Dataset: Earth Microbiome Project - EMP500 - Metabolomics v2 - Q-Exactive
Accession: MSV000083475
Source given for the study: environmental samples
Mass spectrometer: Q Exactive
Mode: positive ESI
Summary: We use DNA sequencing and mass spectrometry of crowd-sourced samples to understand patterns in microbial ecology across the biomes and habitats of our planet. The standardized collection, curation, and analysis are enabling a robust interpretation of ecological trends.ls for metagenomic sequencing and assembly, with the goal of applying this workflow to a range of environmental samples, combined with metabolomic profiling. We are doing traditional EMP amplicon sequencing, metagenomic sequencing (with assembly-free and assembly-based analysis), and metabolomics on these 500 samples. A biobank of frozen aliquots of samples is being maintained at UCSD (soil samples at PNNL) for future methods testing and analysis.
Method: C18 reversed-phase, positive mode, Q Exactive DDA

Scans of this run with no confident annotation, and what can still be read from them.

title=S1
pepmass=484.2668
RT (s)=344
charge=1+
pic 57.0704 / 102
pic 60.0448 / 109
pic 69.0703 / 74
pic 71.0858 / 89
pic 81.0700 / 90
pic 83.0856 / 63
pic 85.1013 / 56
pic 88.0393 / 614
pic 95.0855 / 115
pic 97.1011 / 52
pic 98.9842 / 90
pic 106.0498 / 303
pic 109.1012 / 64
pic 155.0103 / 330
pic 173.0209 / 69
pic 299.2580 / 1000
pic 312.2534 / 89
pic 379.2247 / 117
A weak lead: LPS 15:0, C21H42NO9P, [M+H]+.
Assigned peaks: 379.2247 = C18H36O6P+ | 312.2534 = C18H34NO3+ | 299.2580 = C18H35O3+ | 173.0209 = C3H10O6P+ | 155.0103 = C3H8O5P+ | 109.1012 = C8H13+ | 106.0498 = C3H8NO3+ | 98.9842 = H4O4P+ | 97.1011 = C7H13+ | 95.0855 = C7H11+ | 88.0393 = C3H6NO2+ | 85.1013 = C6H13+ | 83.0856 = C6H11+ | 81.0700 = C6H9+ | 71.0858 = C5H11+ | 69.0703 = C5H9+ | 60.0448 = C2H6NO+ | 57.0704 = C4H9+

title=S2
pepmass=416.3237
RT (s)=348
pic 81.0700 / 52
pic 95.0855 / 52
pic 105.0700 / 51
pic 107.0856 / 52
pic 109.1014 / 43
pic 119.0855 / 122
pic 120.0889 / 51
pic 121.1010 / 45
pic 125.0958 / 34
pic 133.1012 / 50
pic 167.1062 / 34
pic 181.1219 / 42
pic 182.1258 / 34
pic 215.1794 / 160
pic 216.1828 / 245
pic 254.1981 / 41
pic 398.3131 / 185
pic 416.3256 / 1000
Ion formula C27H43O3+; adduct and structure open. Class: Steroids and steroid derivatives. The selected precursor is its M+1 isotope peak.

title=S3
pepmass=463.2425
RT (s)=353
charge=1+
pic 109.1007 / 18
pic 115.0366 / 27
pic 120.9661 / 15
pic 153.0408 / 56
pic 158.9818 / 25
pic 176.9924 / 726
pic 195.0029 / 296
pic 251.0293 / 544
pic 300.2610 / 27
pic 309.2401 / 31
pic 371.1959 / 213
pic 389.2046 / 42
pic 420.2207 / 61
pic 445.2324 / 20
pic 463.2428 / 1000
A weak lead: LPG O-14:1, C20H41O8P, [M+Na]+.
Assigned peaks: 463.2428 = C20H41NaO8P+ (precursor) | 371.1959 = C17H33NaO5P+ | 309.2401 = C17H34NaO3+ | 251.0293 = C6H13NaO7P+ | 195.0029 = C3H9NaO6P+ | 176.9924 = C3H7NaO5P+
